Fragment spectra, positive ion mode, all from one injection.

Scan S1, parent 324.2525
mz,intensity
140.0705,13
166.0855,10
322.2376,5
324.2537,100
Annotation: Best ion formula, uncertain: C19H34NO3+. Eluted at 286 s.
Peak assignments: 140.0705 C7H10NO2+ (C12H24O lost) | 166.0855 C9H12NO2+ (C10H22O lost) | 324.2537 C19H34NO3+ (precursor)

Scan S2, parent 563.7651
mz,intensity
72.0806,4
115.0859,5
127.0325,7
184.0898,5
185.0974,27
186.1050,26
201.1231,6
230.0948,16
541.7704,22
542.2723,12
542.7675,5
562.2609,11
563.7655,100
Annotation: Low-mass fragments fit 115.0859 C5H11N2O+, 72.0806 C4H10N+. Eluted at 308 s.

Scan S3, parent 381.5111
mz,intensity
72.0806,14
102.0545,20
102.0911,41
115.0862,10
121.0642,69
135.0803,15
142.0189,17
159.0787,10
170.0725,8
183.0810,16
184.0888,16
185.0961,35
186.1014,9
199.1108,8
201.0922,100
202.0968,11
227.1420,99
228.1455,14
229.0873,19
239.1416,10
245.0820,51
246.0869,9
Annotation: Low-mass fragments fit 115.0862 C5H11N2O+, 102.0545 C4H8NO2+, 72.0806 C4H10N+. Eluted at 313 s.

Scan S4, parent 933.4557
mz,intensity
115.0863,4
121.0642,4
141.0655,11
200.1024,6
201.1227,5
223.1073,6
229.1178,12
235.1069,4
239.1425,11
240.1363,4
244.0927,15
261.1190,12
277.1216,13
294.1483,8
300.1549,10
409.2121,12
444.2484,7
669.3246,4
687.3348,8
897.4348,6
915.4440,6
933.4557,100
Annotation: Losses from the precursor: H2O to 915.4440, 2 H2O to 897.4348. Low-mass fragments fit 141.0655 C6H9N2O2+, 115.0863 C5H11N2O+. Eluted at 330 s.

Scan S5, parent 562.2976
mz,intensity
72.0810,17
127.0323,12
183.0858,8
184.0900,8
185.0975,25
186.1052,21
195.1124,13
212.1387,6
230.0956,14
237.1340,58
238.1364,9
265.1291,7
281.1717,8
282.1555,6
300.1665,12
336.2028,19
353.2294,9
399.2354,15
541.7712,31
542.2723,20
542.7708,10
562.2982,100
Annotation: Low-mass fragments fit 72.0810 C4H10N+. Eluted at 332 s.

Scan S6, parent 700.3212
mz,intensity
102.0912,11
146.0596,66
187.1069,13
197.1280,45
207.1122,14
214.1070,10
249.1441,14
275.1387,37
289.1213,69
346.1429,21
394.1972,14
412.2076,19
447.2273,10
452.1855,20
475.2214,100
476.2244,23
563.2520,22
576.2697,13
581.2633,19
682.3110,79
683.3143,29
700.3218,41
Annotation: Losses from the precursor: H2O to 682.3110. Candidate ion formulas, none certain: C37H45F3N3O7+ (100% of fragment height). The first would be C37H44F3N3O7 as [M+H]+. Assuming C37H45F3N3O7+: fragments: 682.3110 C37H43F3N3O6+, 214.1070 C10H16NO4+, 207.1122 C11H15N2O2+, 197.1280 C10H17N2O2+, 187.1069 C8H15N2O3+, 146.0596 C9H8NO+, 102.0912 C5H12NO+. Eluted at 339 s.

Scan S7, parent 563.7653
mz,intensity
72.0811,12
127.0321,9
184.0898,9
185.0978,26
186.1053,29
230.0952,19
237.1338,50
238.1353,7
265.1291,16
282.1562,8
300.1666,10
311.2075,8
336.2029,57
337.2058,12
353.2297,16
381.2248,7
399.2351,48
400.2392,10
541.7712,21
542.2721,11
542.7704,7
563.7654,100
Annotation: Low-mass fragments fit 72.0811 C4H10N+. Eluted at 339 s.

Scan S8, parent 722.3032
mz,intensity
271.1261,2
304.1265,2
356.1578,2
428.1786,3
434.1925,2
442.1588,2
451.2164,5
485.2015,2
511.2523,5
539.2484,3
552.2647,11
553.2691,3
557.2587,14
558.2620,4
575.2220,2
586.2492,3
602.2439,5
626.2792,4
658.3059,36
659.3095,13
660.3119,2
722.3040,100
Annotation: Candidate ion formulas, none certain: C35H48NO15+ (100% of fragment height). Eluted at 339 s.

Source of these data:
Source: Corallistidae (sponge)
Material: frozen sponge tissue
Setting: Solomon Islands
Extract: dichloromethane-methanol (1:1)
Method: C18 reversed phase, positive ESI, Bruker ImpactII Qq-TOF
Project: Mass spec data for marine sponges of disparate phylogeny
